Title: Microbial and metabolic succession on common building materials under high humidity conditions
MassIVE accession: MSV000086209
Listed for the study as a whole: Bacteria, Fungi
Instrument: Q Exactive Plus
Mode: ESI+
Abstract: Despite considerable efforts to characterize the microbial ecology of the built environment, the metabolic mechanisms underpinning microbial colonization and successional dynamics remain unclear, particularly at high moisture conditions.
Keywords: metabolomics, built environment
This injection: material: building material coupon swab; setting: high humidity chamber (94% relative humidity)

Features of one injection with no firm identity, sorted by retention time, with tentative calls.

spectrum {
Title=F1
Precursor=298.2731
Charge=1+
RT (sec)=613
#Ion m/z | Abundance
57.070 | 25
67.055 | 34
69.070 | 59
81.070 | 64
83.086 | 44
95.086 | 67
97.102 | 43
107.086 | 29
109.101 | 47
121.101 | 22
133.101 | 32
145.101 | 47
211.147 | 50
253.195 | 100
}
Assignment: Ion formula C18H36NO2+; adduct and structure open. (p = 1.00).
Annotated peaks: 57.070 C4H9+; 67.055 C5H7+; 69.070 C5H9+; 81.070 C6H9+; 83.086 C6H11+; 95.086 C7H11+; 97.102 C7H13+; 107.086 C8H11+; 109.101 C8H13+; 121.101 C9H13+; 133.101 C10H13+; 145.101 C11H13+

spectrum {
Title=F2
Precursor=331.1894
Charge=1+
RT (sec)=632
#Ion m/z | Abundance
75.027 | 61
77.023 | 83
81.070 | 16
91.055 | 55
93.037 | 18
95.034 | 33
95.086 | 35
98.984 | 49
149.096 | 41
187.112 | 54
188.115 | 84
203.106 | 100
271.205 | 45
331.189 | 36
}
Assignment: Tentative composition C20H27O4+. (p = 0.57).
Annotated peaks: 77.023 C2H5O3+; 81.070 C6H9+; 91.055 C7H7+; 95.034 C2H7O4+; 95.086 C7H11+; 149.096 C10H13O+; 187.112 C13H15O+; 203.106 C13H15O2+; 331.189 precursor

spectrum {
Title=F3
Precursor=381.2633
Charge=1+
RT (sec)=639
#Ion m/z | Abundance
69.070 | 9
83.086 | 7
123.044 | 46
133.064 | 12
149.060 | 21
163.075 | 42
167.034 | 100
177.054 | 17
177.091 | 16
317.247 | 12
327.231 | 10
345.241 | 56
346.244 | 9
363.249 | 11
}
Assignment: [M+H]+ of C22H36O5; a weak lead is Phanerosporic acid, CC(O)CCCCCCCCCCCCCc1cc(O)cc(O)c1C(=O)O or something close to it. (p = 0.52).
Annotated peaks: 69.070 C5H9+; 83.086 C6H11+; 123.044 C7H7O2+; 133.064 C9H9O+; 149.060 C9H9O2+; 163.075 C10H11O2+; 167.034 C8H7O4+; 177.054 C10H9O3+; 177.091 C11H13O2+; 317.247 C21H33O2+ (loss of CH2O2 + H2O); 327.231 C22H31O2+ (loss of 3 H2O)
Ranked candidates for C22H36O5 [M+H]+: Phanerosporic acid, CC(O)CCCCCCCCCCCCCc1cc(O)cc(O)c1C(=O)O (0.32); none of these (0.68)

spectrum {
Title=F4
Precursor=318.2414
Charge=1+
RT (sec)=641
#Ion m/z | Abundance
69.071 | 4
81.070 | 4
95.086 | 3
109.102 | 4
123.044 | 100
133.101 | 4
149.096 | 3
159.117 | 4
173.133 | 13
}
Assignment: [M+NH4]+ of C20H28O2; a weak lead is dehydroabietic acid, CC(C)c1ccc2c(c1)CCC1C(C)(C(=O)O)CCCC21C or something close to it. (p = 0.65).
Annotated peaks: 81.070 C6H9+; 123.044 C7H7O2+; 159.117 C12H15+; 173.133 C13H17+
Ranked candidates for C20H28O2 [M+NH4]+: dehydroabietic acid, CC(C)c1ccc2c(c1)CCC1C(C)(C(=O)O)CCCC21C (0.41); CC(C)(O)c1ccc2c(c1)CCC1C(C)(C=O)CCCC21C (0.08); CC(C)c1ccc2c(c1)CCC1C(C)(OC=O)CCCC21C (0.06); CC(C)c1ccc2c(c1)C(O)CC1C(C)(C=O)CCCC21C (0.04); none of these (0.41)

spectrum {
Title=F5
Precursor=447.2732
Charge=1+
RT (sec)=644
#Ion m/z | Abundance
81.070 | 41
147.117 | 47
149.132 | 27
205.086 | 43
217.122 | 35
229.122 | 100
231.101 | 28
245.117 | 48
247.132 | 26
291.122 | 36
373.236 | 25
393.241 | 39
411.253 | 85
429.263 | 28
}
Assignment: [M+H]+ of C26H38O6; a weak lead is C=CCOc1cc(OC)c2c(c1)C(CCCCCCCCCC(=O)CCC(C)O)OC2=O or something close to it. (p = 0.51).
Annotated peaks: 81.070 C6H9+; 147.117 C11H15+; 149.132 C11H17+; 205.086 C12H13O3+; 217.122 C14H17O2+; 229.122 C15H17O2+; 231.101 C14H15O3+; 245.117 C15H17O3+; 247.132 C15H19O3+; 291.122 C16H19O5+; 373.236 C23H33O4+ (loss of C3H6O2); 393.241 C26H33O3+ (loss of 3 H2O); 411.253 C26H35O4+ (loss of 2 H2O); 429.263 C26H37O5+ (loss of H2O)
Ranked candidates for C26H38O6 [M+H]+: CJ-13, COc1cc(OC)c2c(c1)C(CCCCCCCCCCCC(=O)CCC(C)=O)OC2=O (0.30); C=CCOc1cc(OC)c2c(c1)C(CCCCCCCCCC(=O)CCC(C)O)OC2=O (0.04); COc1cc(OC)c2c(c1)C(CCCCCCCCC1CCC3(CCC(C)O3)O1)OC2=O (in silico) (0.03); none of these (0.63)

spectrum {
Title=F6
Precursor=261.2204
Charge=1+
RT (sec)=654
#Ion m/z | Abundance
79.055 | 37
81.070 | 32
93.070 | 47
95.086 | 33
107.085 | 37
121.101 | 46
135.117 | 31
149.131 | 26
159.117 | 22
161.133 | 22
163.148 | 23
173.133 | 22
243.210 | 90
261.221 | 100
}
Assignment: A weak lead: FA 18:3, C18H30O2, [M+H-H2O]+. (p = 0.54).
Annotated peaks: 79.055 C6H7+; 81.070 C6H9+; 93.070 C7H9+; 95.086 C7H11+; 107.085 C8H11+; 121.101 C9H13+; 135.117 C10H15+; 159.117 C12H15+; 161.133 C12H17+; 163.148 C12H19+ (loss of C6H10O); 173.133 C13H17+ (loss of C5H12O); 243.210 C18H27+ (loss of H2O); 261.221 precursor

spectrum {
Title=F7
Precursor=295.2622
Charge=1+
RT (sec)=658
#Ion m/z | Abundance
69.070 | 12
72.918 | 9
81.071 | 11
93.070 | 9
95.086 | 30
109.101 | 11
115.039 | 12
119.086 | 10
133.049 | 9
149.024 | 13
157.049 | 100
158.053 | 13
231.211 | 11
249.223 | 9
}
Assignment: Tentative composition C19H35O2+. Much of the strong signal is not assigned to this ion.

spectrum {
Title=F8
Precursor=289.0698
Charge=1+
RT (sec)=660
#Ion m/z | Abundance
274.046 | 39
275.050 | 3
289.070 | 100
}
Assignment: Ion C15H13O6+, likely [M+H]+ of C15H12O6; structure open. (p = 0.79).
Annotated peaks: 274.046 C14H10O6+•; 289.070 precursor

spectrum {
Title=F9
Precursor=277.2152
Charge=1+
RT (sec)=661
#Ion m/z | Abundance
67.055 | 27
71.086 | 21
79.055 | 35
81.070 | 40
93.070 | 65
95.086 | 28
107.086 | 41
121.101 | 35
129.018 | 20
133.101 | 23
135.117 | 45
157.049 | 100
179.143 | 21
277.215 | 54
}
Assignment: Ion formula C18H29O2+; adduct and structure open. (p = 1.00).
Annotated peaks: 67.055 C5H7+; 71.086 C5H11+; 79.055 C6H7+; 81.070 C6H9+; 93.070 C7H9+; 95.086 C7H11+; 107.086 C8H11+; 121.101 C9H13+; 133.101 C10H13+; 135.117 C10H15+; 179.143 C12H19O+ (loss of C6H10O); 277.215 precursor

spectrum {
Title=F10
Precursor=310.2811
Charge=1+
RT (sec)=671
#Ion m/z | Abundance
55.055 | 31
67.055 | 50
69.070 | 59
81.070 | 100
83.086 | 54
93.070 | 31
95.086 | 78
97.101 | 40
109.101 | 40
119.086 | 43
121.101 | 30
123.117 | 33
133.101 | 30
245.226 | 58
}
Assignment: Ion formula C20H37O2+; adduct and structure open. Likely class: Fatty Acyls. The selected precursor is its M+1 isotope peak. (p = 0.98)

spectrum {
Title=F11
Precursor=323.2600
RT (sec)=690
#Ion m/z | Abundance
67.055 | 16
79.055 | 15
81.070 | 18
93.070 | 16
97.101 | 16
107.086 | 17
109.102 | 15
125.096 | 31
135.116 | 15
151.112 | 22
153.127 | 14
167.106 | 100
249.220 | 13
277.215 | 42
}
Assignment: Tentative composition C20H35O3+. (p = 0.76).
Annotated peaks: 67.055 C5H7+; 79.055 C6H7+; 81.070 C6H9+; 93.070 C7H9+; 97.101 C7H13+; 107.086 C8H11+; 109.102 C8H13+; 125.096 C8H13O+; 135.116 C10H15+; 151.112 C10H15O+; 153.127 C10H17O+; 167.106 C10H15O2+; 277.215 C18H29O2+ (loss of C2H6O)

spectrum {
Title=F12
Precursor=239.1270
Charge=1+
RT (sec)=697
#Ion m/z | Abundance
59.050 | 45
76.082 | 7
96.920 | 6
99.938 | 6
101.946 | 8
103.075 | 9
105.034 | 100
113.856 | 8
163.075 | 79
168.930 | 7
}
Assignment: Tentative composition C13H19O4+. The call may need more than this one scan. (p = 0.72).
Annotated peaks: 59.050 C3H7O+; 103.075 C5H11O2+; 105.034 C7H5O+; 163.075 C10H11O2+ (loss of C3H8O2)

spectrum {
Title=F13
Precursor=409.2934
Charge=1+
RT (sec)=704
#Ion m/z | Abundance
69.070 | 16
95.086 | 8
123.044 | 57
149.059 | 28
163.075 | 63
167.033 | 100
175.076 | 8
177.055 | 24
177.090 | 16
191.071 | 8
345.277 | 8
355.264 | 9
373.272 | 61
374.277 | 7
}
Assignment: [M+H]+ of C24H40O5; a weak lead is Penixylarin C, CCCCCC(O)CCCCCCCCCCCc1cc(O)cc(O)c1C(=O)O or something close to it. (p = 0.51).
Annotated peaks: 69.070 C5H9+; 95.086 C7H11+; 123.044 C7H7O2+; 149.059 C9H9O2+; 163.075 C10H11O2+; 167.033 C8H7O4+; 175.076 C11H11O2+; 177.055 C10H9O3+; 177.090 C11H13O2+; 191.071 C11H11O3+; 355.264 C24H35O2+ (loss of 3 H2O)
Ranked candidates for C24H40O5 [M+H]+: Penixylarin C, CCCCCC(O)CCCCCCCCCCCc1cc(O)cc(O)c1C(=O)O (0.16); 3,5-dihydroxy-7-(15-hydroxyheptadecyl)benzoic acid, CCC(O)CCCCCCCCCCCCCCc1cc(O)cc(O)c1C(=O)O (0.11); 3,5-dihydroxy-7-(16-hydroxyheptadecyl)benzoic acid, CC(O)CCCCCCCCCCCCCCCc1cc(O)cc(O)c1C(=O)O (0.08); none of these (0.65)

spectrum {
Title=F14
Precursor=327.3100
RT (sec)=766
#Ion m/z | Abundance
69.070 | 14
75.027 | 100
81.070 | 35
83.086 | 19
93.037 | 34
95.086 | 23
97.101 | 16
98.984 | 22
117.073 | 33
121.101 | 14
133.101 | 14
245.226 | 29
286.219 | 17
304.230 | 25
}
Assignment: Low-mass fragments fit 121.101 C9H13+, 97.101 C7H13+, 95.086 C7H11+, 83.086 C6H11+, 81.070 C6H9+, 69.070 C5H9+.

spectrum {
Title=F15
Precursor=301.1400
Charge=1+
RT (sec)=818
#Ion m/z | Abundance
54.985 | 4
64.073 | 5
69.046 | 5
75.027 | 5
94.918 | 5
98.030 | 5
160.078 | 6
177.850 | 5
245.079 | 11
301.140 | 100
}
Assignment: [M+Na]+ of C16H22O4; a weak lead is Dibutyl phthalate, CCCCOC(=O)c1ccccc1C(=O)OCCCC or something close to it.

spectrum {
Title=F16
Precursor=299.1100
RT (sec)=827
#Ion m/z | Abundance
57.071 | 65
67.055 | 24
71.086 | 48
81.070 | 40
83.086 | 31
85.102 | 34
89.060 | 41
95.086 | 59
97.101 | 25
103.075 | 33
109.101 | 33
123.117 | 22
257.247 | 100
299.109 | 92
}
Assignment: Ion formula C12H20NaO7+; adduct and structure open. (p = 0.93).
Annotated peaks: 57.071 C4H9+; 67.055 C5H7+; 71.086 C5H11+; 81.070 C6H9+; 83.086 C6H11+; 85.102 C6H13+; 89.060 C4H9O2+; 95.086 C7H11+; 97.101 C7H13+; 103.075 C5H11O2+; 109.101 C8H13+; 123.117 C9H15+; 299.109 precursor

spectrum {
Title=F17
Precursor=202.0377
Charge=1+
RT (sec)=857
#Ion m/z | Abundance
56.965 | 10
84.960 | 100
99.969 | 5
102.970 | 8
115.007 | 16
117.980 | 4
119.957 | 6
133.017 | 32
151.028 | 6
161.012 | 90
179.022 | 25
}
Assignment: Likely calcium adduct ion: CaC6H12NO4+. (p = 0.94)

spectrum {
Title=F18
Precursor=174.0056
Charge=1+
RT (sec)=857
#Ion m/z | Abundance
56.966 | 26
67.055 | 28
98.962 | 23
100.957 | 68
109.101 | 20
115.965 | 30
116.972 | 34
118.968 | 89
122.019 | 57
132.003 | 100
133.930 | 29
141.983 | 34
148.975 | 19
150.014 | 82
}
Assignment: Not annotated.

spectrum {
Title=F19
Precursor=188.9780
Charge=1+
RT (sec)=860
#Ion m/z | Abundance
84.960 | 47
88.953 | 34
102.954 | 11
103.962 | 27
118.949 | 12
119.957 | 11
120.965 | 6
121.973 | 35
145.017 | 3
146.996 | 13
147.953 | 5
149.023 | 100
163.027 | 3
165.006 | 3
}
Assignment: Reads as inorganic or metal-containing ion. (p = 0.80)

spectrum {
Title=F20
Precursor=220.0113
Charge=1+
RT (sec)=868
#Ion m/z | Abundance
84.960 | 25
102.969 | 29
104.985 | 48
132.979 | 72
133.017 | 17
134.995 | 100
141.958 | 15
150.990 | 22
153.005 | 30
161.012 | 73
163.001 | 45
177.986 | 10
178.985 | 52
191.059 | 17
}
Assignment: Tentative formulas, best first: C5H7N3O5P+ (score 0.32, explains 60%).

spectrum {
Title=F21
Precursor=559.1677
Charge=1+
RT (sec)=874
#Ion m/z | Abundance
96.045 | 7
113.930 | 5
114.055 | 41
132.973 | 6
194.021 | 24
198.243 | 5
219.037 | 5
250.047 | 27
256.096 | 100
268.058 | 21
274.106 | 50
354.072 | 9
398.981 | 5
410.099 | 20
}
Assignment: Low-mass fragments fit 114.055 C5H8NO2+, 96.045 C5H6NO+.

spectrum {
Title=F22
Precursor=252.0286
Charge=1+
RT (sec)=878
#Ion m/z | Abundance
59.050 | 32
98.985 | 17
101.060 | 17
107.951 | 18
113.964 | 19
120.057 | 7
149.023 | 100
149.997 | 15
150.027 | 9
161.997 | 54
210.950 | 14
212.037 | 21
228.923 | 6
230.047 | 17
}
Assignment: Low-mass fragments fit 101.060 C5H9O2+, 59.050 C3H7O+.

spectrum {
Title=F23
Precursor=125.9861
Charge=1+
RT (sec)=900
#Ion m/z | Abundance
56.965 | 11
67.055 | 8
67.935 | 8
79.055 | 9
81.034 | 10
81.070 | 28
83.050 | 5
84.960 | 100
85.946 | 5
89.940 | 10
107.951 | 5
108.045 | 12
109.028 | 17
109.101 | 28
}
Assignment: Likely calcium adduct ion: CaC3H4NO2+. A better scan would help confirm this. (p = 0.77)
